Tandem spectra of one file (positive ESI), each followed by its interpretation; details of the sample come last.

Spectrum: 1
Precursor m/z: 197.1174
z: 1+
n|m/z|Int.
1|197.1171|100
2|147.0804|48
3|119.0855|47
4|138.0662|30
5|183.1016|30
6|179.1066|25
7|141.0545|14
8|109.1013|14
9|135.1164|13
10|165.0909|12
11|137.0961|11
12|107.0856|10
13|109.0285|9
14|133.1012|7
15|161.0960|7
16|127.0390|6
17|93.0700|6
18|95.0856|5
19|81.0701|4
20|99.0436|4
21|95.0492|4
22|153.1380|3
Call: C11H17O3+; most likely C11H16O3 as [M+H]+. No structure assigned. RT = 604 s.
Fragment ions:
  81.0701 = C6H9+
  93.0700 = C7H9+
  95.0492 = C6H7O+
  95.0856 = C7H11+
  99.0436 = C5H7O2+ (loss of C6H10O)
  107.0856 = C8H11+ (loss of C3H6O3)
  109.0285 = C6H5O2+ (loss of C5H12O)
  109.1013 = C8H13+ (loss of C3H4O3)
  119.0855 = C9H11+ (loss of C2H6O3)
  127.0390 = C6H7O3+ (loss of C5H10)
  133.1012 = C10H13+ (loss of CH2O2 + H2O)
  135.1164 = C10H15+ (loss of CH2O3)
  137.0961 = C9H13O+ (loss of C2H4O2)
  141.0545 = C7H9O3+ (loss of C4H8)
  147.0804 = C10H11O+ (loss of CH6O2)
  161.0960 = C11H13O+ (loss of 2 H2O)
  165.0909 = C10H13O2+ (loss of CH4O)
  179.1066 = C11H15O2+ (loss of H2O)
  183.1016 = C10H15O3+ (loss of CH2)
  197.1171 = C11H17O3+ (precursor)

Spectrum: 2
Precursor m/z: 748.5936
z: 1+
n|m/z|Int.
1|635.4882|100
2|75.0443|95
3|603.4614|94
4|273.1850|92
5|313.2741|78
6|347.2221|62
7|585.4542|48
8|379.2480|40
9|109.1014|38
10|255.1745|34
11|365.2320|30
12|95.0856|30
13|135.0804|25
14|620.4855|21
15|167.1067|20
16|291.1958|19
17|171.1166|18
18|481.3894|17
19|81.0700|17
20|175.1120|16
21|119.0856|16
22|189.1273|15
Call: Small ions: 171.1166 C13H15+, 135.0804 C9H11O+, 119.0856 C9H11+, 109.1014 C8H13+, 95.0856 C7H11+, 81.0700 C6H9+, 75.0443 C3H7O2+. RT = 658 s

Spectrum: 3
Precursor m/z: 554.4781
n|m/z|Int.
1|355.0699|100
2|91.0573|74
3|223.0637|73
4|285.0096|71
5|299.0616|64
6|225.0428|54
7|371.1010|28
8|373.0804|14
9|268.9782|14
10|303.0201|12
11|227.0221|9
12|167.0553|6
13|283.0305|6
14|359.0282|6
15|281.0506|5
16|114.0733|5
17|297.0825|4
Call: Reads as siloxane background ion. RT = 671 s

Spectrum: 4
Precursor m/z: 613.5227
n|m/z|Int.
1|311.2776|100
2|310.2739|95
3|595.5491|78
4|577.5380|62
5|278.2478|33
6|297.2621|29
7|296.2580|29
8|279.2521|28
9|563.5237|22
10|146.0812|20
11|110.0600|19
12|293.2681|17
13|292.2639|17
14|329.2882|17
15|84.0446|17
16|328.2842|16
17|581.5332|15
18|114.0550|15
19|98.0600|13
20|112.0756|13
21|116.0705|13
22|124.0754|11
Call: The ion is C36H70NO6+. What was isolated is the M+1 isotope of that ion. RT = 685 s

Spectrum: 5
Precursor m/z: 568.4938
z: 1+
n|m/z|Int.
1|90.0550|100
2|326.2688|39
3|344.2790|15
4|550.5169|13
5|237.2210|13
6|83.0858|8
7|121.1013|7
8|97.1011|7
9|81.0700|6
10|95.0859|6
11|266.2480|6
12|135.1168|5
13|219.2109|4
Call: C34H66NO5+; most likely C34H65NO5 as [M+H]+. No structure assigned. Class: Carboxylic acids and derivatives. RT = 740 s.
Ranked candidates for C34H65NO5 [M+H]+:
  COC(=O)CNC(=O)CC(CCCCCCCCCCC(C)C)OC(=O)CCCCCCCCCCCC(C)C (in silico), p=8%
  CCCCCCCCCCCCCC(CC(=O)NCC(=O)OC)OC(=O)CCCCCCCCCCCC(C)C (in silico), p=7%
  other, p=85%
Fragment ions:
  81.0700 = C6H9+
  83.0858 = C6H11+
  90.0550 = C3H8NO2+
  95.0859 = C7H11+
  97.1011 = C7H13+
  121.1013 = C9H13+
  135.1168 = C10H15+
  219.2109 = C16H27+
  237.2210 = C16H29O+
  266.2480 = C17H32NO+
  326.2688 = C19H36NO3+
  344.2790 = C19H38NO4+

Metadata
MS platform: Q Exactive
Sample: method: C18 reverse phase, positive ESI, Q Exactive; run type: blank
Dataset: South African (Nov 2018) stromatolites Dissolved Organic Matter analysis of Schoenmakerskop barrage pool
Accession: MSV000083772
